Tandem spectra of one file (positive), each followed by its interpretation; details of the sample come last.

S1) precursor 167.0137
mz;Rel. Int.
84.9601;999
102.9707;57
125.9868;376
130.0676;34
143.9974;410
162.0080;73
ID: Reads as inorganic or metal-containing ion. It comes off at 21.6 min.

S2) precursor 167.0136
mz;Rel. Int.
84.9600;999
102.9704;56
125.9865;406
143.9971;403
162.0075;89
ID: Reads as inorganic or metal-containing ion. It comes off at 22.2 min.

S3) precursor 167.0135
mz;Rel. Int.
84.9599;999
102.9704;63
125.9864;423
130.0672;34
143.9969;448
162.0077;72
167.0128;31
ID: Reads as inorganic or metal-containing ion. It comes off at 22.9 min.

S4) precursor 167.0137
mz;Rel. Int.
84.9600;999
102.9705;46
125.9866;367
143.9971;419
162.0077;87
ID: Reads as inorganic or metal-containing ion. It comes off at 23.6 min.

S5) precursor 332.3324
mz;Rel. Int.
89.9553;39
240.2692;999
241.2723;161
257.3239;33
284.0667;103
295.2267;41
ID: Likely Benzyl-dimethyl-tetradecylammonium, CCCCCCCCCCCCCC[N+](C)(C)Cc1ccccc1 or a close isomer (C23H42N, [M]+). Class: Benzene and substituted derivatives. This scan alone may not settle the call. It comes off at 23.9 min.
Structure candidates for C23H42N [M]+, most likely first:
0.86 Benzyl-dimethyl-tetradecylammonium, CCCCCCCCCCCCCC[N+](C)(C)Cc1ccccc1
0.14 other

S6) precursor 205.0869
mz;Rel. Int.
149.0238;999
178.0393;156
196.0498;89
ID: [M+H-H2O]+ of C12H14O4; best candidate, uncertain: Monobutyl phthalate, CCCCOC(=O)c1ccccc1C(=O)O. Class: Benzene and substituted derivatives. It comes off at 24.5 min.
Structure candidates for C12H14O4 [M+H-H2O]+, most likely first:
0.51 Monobutyl phthalate, CCCCOC(=O)c1ccccc1C(=O)O
0.10 Diethyl phthalate, CCOC(=O)c1ccccc1C(=O)OCC
0.39 other

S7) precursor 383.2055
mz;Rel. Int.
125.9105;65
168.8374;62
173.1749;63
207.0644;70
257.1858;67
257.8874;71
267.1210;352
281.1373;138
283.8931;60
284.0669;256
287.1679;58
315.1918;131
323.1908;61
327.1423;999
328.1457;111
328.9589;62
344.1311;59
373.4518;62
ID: Fragments: 327.1423 C14H24NaO7+, 281.1373 C13H22NaO5+, 267.1210 C12H20NaO5+. [M+Na]+ of C18H32O7; best candidate, uncertain: Tributyl citrate, CCCCOC(=O)CC(O)(CC(=O)OCCCC)C(=O)OCCCC. Class: Carboxylic acids and derivatives. It comes off at 24.7 min.
Structure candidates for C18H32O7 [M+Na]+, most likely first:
0.54 Tributyl citrate, CCCCOC(=O)CC(O)(CC(=O)OCCCC)C(=O)OCCCC
0.10 C#CCOCCOCCOCCOCCOCCC(=O)OC(C)(C)C
0.03 tris(2-methylpropyl) 2-hydroxypropane-1,2,3-tricarboxylate, CC(C)COC(=O)CC(O)(CC(=O)OCC(C)C)C(=O)OCC(C)C
0.33 other

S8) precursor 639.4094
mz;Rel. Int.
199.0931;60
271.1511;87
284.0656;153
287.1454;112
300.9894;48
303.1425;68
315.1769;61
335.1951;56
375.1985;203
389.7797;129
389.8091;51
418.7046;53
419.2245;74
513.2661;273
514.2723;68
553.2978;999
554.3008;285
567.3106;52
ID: Fragment formulas: 553.2978 C27H46NaO10+, 513.2661 C24H42NaO10+, 375.1985 C16H32NaO8+. Ion formula probably C33H60NaO10+. It comes off at 25.3 min.

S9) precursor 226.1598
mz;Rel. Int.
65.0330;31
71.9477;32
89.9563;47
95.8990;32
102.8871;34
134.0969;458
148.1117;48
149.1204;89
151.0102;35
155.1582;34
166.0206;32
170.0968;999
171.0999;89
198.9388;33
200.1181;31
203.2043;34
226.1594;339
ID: Composition C16H20N+; not identified further. This scan alone may not settle the call. It comes off at 25.9 min.

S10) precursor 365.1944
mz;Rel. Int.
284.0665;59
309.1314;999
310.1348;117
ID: C18H30NaO6+; most likely C18H30O6 as [M+Na]+. No structure assigned. This scan alone may not settle the call. It comes off at 26.8 min.
Structure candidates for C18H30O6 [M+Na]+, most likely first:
0.24 tributyl (Z)-prop-1-ene-1,2,3-tricarboxylate, CCCCOC(=O)C=C(CC(=O)OCCCC)C(=O)OCCCC
0.12 tris(2-methylpropyl) (E)-prop-1-ene-1,2,3-tricarboxylate, CC(C)COC(=O)C=C(CC(=O)OCC(C)C)C(=O)OCC(C)C
0.64 other

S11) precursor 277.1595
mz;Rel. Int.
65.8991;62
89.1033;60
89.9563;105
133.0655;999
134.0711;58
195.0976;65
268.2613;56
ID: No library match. Candidate ion formulas, none certain: C20H21O+ (score 0.77, explains 39%). It comes off at 27.6 min.

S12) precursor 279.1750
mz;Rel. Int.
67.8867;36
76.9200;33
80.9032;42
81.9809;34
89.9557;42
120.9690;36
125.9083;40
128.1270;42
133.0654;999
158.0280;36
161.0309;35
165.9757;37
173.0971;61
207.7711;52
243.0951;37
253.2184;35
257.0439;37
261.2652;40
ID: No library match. Candidate ion formulas, none certain: C20H23O+ (score 0.33, explains 27%). It comes off at 28.4 min.

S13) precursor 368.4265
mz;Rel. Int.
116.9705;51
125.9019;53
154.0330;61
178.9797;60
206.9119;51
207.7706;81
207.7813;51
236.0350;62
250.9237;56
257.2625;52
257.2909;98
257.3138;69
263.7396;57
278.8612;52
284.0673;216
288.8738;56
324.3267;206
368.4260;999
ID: Ion formula probably C25H54N+. It comes off at 30.8 min.

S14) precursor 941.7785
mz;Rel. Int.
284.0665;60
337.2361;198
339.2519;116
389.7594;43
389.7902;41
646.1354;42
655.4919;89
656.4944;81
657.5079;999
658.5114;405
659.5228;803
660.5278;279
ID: Main product ions: 659.5228 C39H72NaO6+, 657.5079 C39H70NaO6+. Ion formula probably C57H106NaO8+. It comes off at 32.5 min.

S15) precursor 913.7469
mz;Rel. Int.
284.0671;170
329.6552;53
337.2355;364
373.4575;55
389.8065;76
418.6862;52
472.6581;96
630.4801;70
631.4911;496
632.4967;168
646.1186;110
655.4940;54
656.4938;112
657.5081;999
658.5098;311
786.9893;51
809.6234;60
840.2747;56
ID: Fragment formulas: 657.5081 C39H70NaO6+, 631.4911 C37H68NaO6+, 337.2355 C18H34NaO4+. Ion formula probably C55H102NaO8+. It comes off at 32.5 min.

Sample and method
Organism listed for the study: Actinobacteria
Dataset: Awakening ancient polar Actinobacteria: diversity, evolution and specialized metabolite potential
MassIVE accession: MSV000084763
